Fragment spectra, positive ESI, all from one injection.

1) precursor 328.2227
strong (>30%): 72.0811 [C4H10N+] 86.0965 [C5H12N+] 103.0390 [C4H7O3+] 116.0707 [C5H10NO2+] 185.1648 [C10H21N2O+ loss of C6H9NO3]
medium (5-30%): 70.0654 [C4H8N+] 84.0810 [C5H10N+] 96.0809 [C6H10N+] 213.1603 [C11H21N2O2+ loss of C5H9NO2] 221.1227
Interpretation: [M+H]+ of C16H29N3O4; a weak lead is Ile-Val-Pro, CCC(C)C(N)C(=O)NC(C(=O)N1CCCC1C(=O)O)C(C)C or something close to it. Estimated probability 0.51. Elutes at 1.9 min.

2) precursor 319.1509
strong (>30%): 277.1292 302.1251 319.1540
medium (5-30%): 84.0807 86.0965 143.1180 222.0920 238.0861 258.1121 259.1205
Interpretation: Mass differences fit NH3 to 302.1251. Formula candidates: C14H19N6O3+ (75% of fragment height). If right, neutral C14H18N6O3, [M+H]+. Under C14H19N6O3+: fragments: 302.1251 C14H16N5O3+, 277.1292 C13H17N4O3+, 143.1180 C7H15N2O+, 86.0965 C5H12N+, 84.0807 C5H10N+. Elutes at 1.9 min.

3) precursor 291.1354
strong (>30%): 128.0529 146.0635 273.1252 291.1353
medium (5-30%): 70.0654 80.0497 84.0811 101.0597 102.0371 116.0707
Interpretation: Mass differences fit H2O to 273.1252. Formula candidates: C12H23N2O4S+ (96% of fragment height). If right, neutral C12H22N2O4S, [M+H]+. Under C12H23N2O4S+: peaks explained: 273.1252 C12H21N2O3S+, 146.0635 C6H12NOS+, 128.0529 C6H10NS+, 116.0707 C5H10NO2+, 102.0371 C4H8NS+, 101.0597 C5H9O2+, 84.0811 C5H10N+, 80.0497 C5H6N+, 70.0654 C4H8N+. Elutes at 1.9 min.

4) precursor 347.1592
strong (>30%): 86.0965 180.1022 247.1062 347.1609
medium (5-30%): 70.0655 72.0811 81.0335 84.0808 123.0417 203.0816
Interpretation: Small ions: 86.0965 C5H12N+, 84.0808 C5H10N+, 72.0811 C4H10N+, 70.0655 C4H8N+. Often a marker: 86.0965 (leucine or isoleucine immonium), 84.0808 (lysine or pipecolate immonium), 70.0655 (proline immonium); isomers are possible. Elutes at 1.9 min.

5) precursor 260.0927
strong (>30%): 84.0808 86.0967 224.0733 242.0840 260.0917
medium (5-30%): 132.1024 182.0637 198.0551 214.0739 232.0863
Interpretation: Unassigned. Elutes at 1.9 min.

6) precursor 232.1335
strong (>30%): 232.1324 [precursor]
medium (5-30%): 72.0807 [C4H10N+ loss of C10H8O2] 84.0806 [C5H10N+ loss of C9H8O2] 86.0962 [C5H12N+ loss of C9H6O2]
weak (<5%): 81.0333 [C5H5O+ loss of C9H13NO] 84.9595 132.1011 [C6H14NO2+ loss of C8H4] 148.0750 [C9H10NO+ loss of C5H8O] 191.0336 208.9539
Interpretation: Best ion formula, uncertain: C14H18NO2+. Estimated probability 0.82. Elutes at 2.0 min.

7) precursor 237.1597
strong (>30%): 237.1600 [precursor]
medium (5-30%): 70.0654 [C4H8N+ loss of C9H13NO2] 84.0808 [C5H10N+ loss of C8H11NO2] 86.0967 [C5H12N+ loss of C8H9NO2] 121.0644 [C8H9O+ loss of C5H12N2O] 137.1073 [C8H13N2+ loss of C5H8O2] 177.0548 177.1391 [C11H17N2+ loss of C2H4O2] 192.1022 [C11H14NO2+ loss of C2H7N] 213.9226
Interpretation: Best ion formula, uncertain: C13H21N2O2+. Estimated probability 0.61. Elutes at 2.0 min.

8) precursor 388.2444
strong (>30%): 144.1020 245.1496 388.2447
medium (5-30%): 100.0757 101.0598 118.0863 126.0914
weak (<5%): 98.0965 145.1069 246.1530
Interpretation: Small ions: 144.1020 C7H14NO2+, 126.0914 C7H12NO+, 118.0863 C5H12NO2+, 101.0598 C5H9O2+. Formula candidates: C18H34N3O6+ (91% of fragment height). Elutes at 2.0 min.

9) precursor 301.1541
strong (>30%): 301.1534 [precursor]
medium (5-30%): 70.0655 [C4H8N+] 72.0811 [C4H10N+] 86.0965 [C5H12N+] 143.1179 [C7H15N2O+ loss of C10H6O2] 159.0918 [C10H11N2+ loss of C7H10O3] 171.1130 [C8H15N2O2+ loss of C9H6O] 201.1024 [C12H13N2O+ loss of C5H8O2] 255.1740 283.1701
Interpretation: Best ion formula, uncertain: C17H21N2O3+. Estimated probability 0.86. Elutes at 2.0 min.

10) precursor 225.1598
strong (>30%): 225.1599 [precursor]
medium (5-30%): 84.0812 [C5H10N+ loss of C7H11NO2] 101.0596 [C5H9O2+ loss of C7H12N2] 109.0760 [C6H9N2+ loss of C6H12O2] 125.1074 [C7H13N2+ loss of C5H8O2] 126.0549 [C6H8NO2+ loss of C6H13N] 151.0757 [C9H11O2+ loss of C3H10N2] 179.0701 179.1183 [C10H15N2O+ loss of C2H6O] 184.9693
Interpretation: Best ion formula, uncertain: C12H21N2O2+. Estimated probability 0.68. Elutes at 2.0 min.

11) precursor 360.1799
strong (>30%): 72.0811 [C4H10N+] 86.0966 [C5H12N+] 132.1020 [C6H14NO2+] 167.0813 183.1128 201.1234
medium (5-30%): 70.0654 [C4H8N+] 84.0811 [C5H10N+] 102.0550 [C4H8NO2+] 168.1020 [C9H14NO2+ loss of C11H12O3]
Interpretation: Best ion formula, uncertain: C20H26NO5+. Estimated probability 0.59. Elutes at 2.0 min.

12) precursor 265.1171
strong (>30%): 70.0656 [C4H8N+ loss of C7H10NNaO4] 84.0809 [C5H10N+ loss of C6H8NNaO4] 86.0966 [C5H12N+ loss of C6H6NNaO4] 115.0391 [C5H7O3+ loss of C6H11N2NaO] 116.0707 [C5H10NO2+ loss of C6H8NNaO2] 120.0809 [C8H10N+ loss of C3H8NNaO4] 122.0713 135.0915 [C8H11N2+ loss of C3H7NaO4] 136.0757 [C8H10NO+ loss of C3H8NNaO3] 164.0708 [C9H10NO2+ loss of C2H8NNaO2]
Interpretation: Best ion formula, uncertain: C11H18N2NaO4+. This ion alone may not settle the call. Estimated probability 0.88. Elutes at 2.0 min.

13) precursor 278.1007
strong (>30%): 70.0654 [C4H8N+] 84.0808 [C5H10N+ loss of C9H6O5] 118.0687 149.0238 [C8H5O3+ loss of C6H11NO2] 260.0886 278.1008 [precursor]
medium (5-30%): 81.0337 [C5H5O+ loss of C9H11NO4] 86.0965 120.0810 [C8H10N+ loss of C6H6O5] 213.9226
Interpretation: Best ion formula, uncertain: C14H16NO5+. This scan alone may not settle the call. Estimated probability 0.71. Elutes at 2.0 min.

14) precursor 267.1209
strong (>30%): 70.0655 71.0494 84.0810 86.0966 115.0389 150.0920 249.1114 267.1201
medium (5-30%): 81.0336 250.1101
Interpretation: Mass differences fit H2O to 249.1114. Small ions: 150.0920 C9H12NO+, 115.0389 C5H7O3+, 86.0966 C5H12N+, 84.0810 C5H10N+, 81.0336 C5H5O+, 71.0494 C4H7O+, 70.0655 C4H8N+. Often a marker: 86.0966 (leucine or isoleucine immonium), 84.0810 (lysine or pipecolate immonium), 70.0655 (proline immonium); isomers are possible. Elutes at 2.0 min.

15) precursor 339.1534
strong (>30%): 70.0654 [C4H8N+] 84.0808 [C5H10N+] 86.0966 [C5H12N+] 98.0966 [C6H12N+] 164.0710 [C9H10NO2+ loss of C7H13NO4] 223.1079 [C11H15N2O3+ loss of C5H8O3]
medium (5-30%): 101.0599 [C5H9O2+] 116.0706 [C5H10NO2+] 182.0815 [C9H12NO3+ loss of C7H11NO3] 279.1341 [C14H19N2O4+ loss of C2H4O2]
Interpretation: Best ion formula, uncertain: C16H23N2O6+. Estimated probability 0.86. Elutes at 2.0 min.

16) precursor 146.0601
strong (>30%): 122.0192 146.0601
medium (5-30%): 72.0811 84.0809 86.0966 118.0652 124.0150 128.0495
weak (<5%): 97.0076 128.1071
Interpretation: Ion formula C9H8NO+; adduct and structure open. Elutes at 2.0 min.

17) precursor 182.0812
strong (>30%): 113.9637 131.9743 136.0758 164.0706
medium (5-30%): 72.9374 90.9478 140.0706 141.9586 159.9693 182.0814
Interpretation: Best ion formula, uncertain: C9H12NO3+. Some main peaks are unassigned, so the spectrum may be mixed. Elutes at 2.1 min.

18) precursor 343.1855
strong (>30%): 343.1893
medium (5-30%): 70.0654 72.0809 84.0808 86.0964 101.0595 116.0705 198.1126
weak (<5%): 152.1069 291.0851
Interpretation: Small ions: 116.0705 C5H10NO2+, 86.0964 C5H12N+, 84.0808 C5H10N+, 72.0809 C4H10N+, 70.0654 C4H8N+. Often a marker: 86.0964 (leucine or isoleucine immonium), 84.0808 (lysine or pipecolate immonium), 70.0654 (proline immonium); isomers are possible. Formula candidates: C16H27N2O6+ (84% of fragment height). Elutes at 2.1 min.

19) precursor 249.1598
strong (>30%): 249.1599 [precursor]
medium (5-30%): 84.0809 [C5H10N+ loss of C9H11NO2] 86.0964 [C5H12N+ loss of C9H9NO2] 149.0710 [C8H9N2O+ loss of C6H12O] 149.1075 [C9H13N2+ loss of C5H8O2] 202.0866
weak (<5%): 70.0654 [C4H8N+ loss of C10H13NO2] 101.0597 [C5H9O2+ loss of C9H12N2] 189.0549 231.1122
Interpretation: Best ion formula, uncertain: C14H21N2O2+. This scan alone may not settle the call. Estimated probability 0.85. Elutes at 2.1 min.

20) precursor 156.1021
strong (>30%): 156.1020 [precursor]
medium (5-30%): 69.0702 [C5H9+ loss of C3H5NO2] 72.9374 95.0855 [C7H11+ loss of CH3NO2] 97.0648 [C6H9O+ loss of C2H5NO] 113.9637 126.0912 [C7H12NO+ loss of CH2O] 131.9742 138.0914 [C8H12NO+ loss of H2O] 139.0755 [C8H11O2+ loss of NH3]
Interpretation: Likely formula C8H13NO2 ([M+H]+, ion C8H14NO2+). Estimated probability 0.71. Elutes at 2.1 min.

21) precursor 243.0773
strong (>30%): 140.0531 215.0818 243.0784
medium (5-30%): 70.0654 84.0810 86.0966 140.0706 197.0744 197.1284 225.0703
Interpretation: Mass differences fit CO to 215.0818. Elutes at 2.1 min.

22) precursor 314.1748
strong (>30%): 58.0656 [C3H8N+] 70.0654 [C4H8N+] 72.0810 [C4H10N+] 84.0809 [C5H10N+] 86.0965 [C5H12N+] 116.0705 [C5H10NO2+ loss of C14H14O] 149.0598 [C9H9O2+ loss of C10H15NO] 255.0656 314.1765 [precursor]
medium (5-30%): 114.0667
Interpretation: [M]+ of C19H24NO3; a weak lead is Lotusine, COc1cc2c(cc1O)CC[N+](C)(C)C2Cc1ccc(O)cc1 or something close to it. This scan alone may not settle the call. Estimated probability 0.55. Elutes at 2.1 min.
Candidates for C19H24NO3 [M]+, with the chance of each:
Oblongine, COc1ccc2c(c1O)C(Cc1ccc(O)cc1)[N+](C)(C)CC2: 0.14
Lotusine, COc1cc2c(cc1O)CC[N+](C)(C)C2Cc1ccc(O)cc1: 0.09
other: 0.77

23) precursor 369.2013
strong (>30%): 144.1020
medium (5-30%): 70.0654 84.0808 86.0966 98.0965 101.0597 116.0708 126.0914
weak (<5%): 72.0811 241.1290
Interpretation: Formula candidates: C18H29N2O6+ (91% of fragment height). Under C18H29N2O6+: fragment formulas: 144.1020 C7H14NO2+, 126.0914 C7H12NO+, 116.0708 C5H10NO2+, 101.0597 C5H9O2+, 98.0965 C6H12N+, 86.0966 C5H12N+, 84.0808 C5H10N+, 70.0654 C4H8N+. Elutes at 2.1 min.

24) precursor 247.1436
strong (>30%): 84.0809 [C5H10N+ loss of C9H9NO2] 146.1177 202.0862 [C12H12NO2+ loss of C2H7N] 247.1449 [precursor]
medium (5-30%): 74.0603 [C3H8NO+ loss of C11H11NO] 86.0966 [C5H12N+ loss of C9H7NO2] 107.0493 [C7H7O+ loss of C7H12N2O] 147.0920 [C9H11N2+ loss of C5H8O2] 212.1650 230.1750
Interpretation: Best ion formula, uncertain: C14H19N2O2+. Estimated probability 0.68. Elutes at 2.1 min.

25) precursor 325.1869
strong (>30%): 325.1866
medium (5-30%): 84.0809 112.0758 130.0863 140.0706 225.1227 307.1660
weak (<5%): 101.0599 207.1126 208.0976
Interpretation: Small ions: 130.0863 C6H12NO2+, 112.0758 C6H10NO+, 101.0599 C5H9O2+, 84.0809 C5H10N+. Often a marker: 84.0809 (lysine or pipecolate immonium); isomers are possible. Formula candidates: C15H25N4O4+ (91% of fragment height). Elutes at 2.1 min.

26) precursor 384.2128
strong (>30%): 96.0808 [C6H10N+] 98.0965 [C6H12N+] 340.2234 [C17H30N3O4+ loss of CO2]
medium (5-30%): 70.0655 [C4H8N+] 84.0810 [C5H10N+] 86.0965 [C5H12N+] 116.0705 [C5H10NO2+] 130.0863 [C6H12NO2+] 213.1594 [C11H21N2O2+ loss of C7H9NO4] 341.2275
Interpretation: Best ion formula, uncertain: C18H30N3O6+. This ion alone may not settle the call. Estimated probability 0.55. Elutes at 2.1 min.

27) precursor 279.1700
strong (>30%): 279.1699 [precursor]
medium (5-30%): 84.0809 [C5H10N+ loss of C10H13NO3] 120.0808 [C8H10N+ loss of C7H13NO3] 149.0234 [C8H5O3+ loss of C7H18N2] 180.1019 [C10H14NO2+ loss of C5H9NO] 233.0790 233.1649 [C14H21N2O+ loss of CH2O2] 261.0746
weak (<5%): 70.0655 [C4H8N+] 86.0966 [C5H12N+ loss of C10H11NO3]
Interpretation: Likely formula C15H22N2O3 ([M+H]+, ion C15H23N2O3+). Estimated probability 0.85. Elutes at 2.2 min.

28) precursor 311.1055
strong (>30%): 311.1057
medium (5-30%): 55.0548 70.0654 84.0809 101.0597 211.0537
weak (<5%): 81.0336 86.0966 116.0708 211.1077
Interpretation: Small ions: 116.0708 C5H10NO2+, 86.0966 C5H12N+, 84.0809 C5H10N+, 81.0336 C5H5O+, 70.0654 C4H8N+, 55.0548 C4H7+. Often a marker: 84.0809 (lysine or pipecolate immonium), 70.0654 (proline immonium); isomers are possible. Formula candidates: C14H19N2O4S+ (89% of fragment height). Elutes at 2.2 min.

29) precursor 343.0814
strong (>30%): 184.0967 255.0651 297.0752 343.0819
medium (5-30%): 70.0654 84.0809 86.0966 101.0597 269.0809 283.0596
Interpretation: Mass differences fit CH2O2 to 297.0752, C2H4O2 to 283.0596, C2H2O3 to 269.0809. Small ions: 86.0966 C5H12N+, 84.0809 C5H10N+, 70.0654 C4H8N+. Often a marker: 86.0966 (leucine or isoleucine immonium), 84.0809 (lysine or pipecolate immonium), 70.0654 (proline immonium); isomers are possible. Elutes at 2.2 min.

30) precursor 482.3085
strong (>30%): 70.0654 [C4H8N+] 72.0811 [C4H10N+] 116.0705 [C5H10NO2+] 239.1504 [C11H19N4O2+] 482.3092 [precursor]
medium (5-30%): 84.0808 [C5H10N+] 86.0965 [C5H12N+] 251.1505 [C12H19N4O2+] 268.1760 [C12H22N5O2+] 322.2220 [C16H28N5O2+ loss of C6H12N2O3]
Interpretation: Best ion formula, uncertain: C22H40N7O5+. Estimated probability 0.54. Elutes at 2.2 min.

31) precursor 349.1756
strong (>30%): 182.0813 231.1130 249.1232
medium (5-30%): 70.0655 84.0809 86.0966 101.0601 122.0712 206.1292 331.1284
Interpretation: Small ions: 122.0712 C6H8N3+, 101.0601 C5H9O2+, 86.0966 C5H12N+, 84.0809 C5H10N+, 70.0655 C4H8N+. Often a marker: 84.0809 (lysine or pipecolate immonium); isomers are possible. Formula candidates: C18H25N2O5+ (86% of fragment height). Elutes at 2.2 min.

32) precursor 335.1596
strong (>30%): 335.1606 [precursor]
medium (5-30%): 70.0654 [C4H8N+] 84.0808 [C5H10N+] 86.0965 [C5H12N+] 101.0597 [C5H9O2+] 120.0807 [C8H10N+] 135.0550 [C7H7N2O+] 180.1018 [C10H14NO2+ loss of C7H9NO3] 235.1072 [C12H15N2O3+ loss of C5H8O2] 317.1536
Interpretation: Best ion formula, uncertain: C17H23N2O5+. This ion alone may not settle the call. Estimated probability 0.88. Elutes at 2.2 min.

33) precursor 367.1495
strong (>30%): 182.0813 [C9H12NO3+ loss of C8H11NO4]
medium (5-30%): 70.0654 [C4H8N+] 84.0809 [C5H10N+] 86.0966 [C5H12N+] 108.0444 [C6H6NO+] 120.0444 [C7H6NO+] 168.0657 [C8H10NO3+ loss of C9H13NO4] 183.0846 281.1494 [C14H21N2O4+ loss of C3H2O3] 349.1382 [C17H21N2O6+ loss of H2O]
Interpretation: Best ion formula, uncertain: C17H23N2O7+. Estimated probability 0.60. Elutes at 2.2 min.

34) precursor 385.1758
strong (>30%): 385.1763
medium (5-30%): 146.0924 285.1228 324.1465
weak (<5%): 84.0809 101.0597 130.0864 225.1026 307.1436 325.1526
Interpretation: Small ions: 130.0864 C6H12NO2+, 84.0809 C5H10N+. Often a marker: 84.0809 (lysine or pipecolate immonium); isomers are possible. Elutes at 2.2 min.

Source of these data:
Sample origin: Homo sapiens
MS platform: Q Exactive
Study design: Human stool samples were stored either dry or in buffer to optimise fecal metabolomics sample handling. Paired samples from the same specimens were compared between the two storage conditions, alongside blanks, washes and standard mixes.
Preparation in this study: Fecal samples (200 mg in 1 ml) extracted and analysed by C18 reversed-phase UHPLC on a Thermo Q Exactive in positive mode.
Method: C18 RP UHPLC positive, Q Exactive
Material: stool
Treatment: stored dry (no buffer)
Title: Neurogerm Core buffer-stored samples.
Keywords: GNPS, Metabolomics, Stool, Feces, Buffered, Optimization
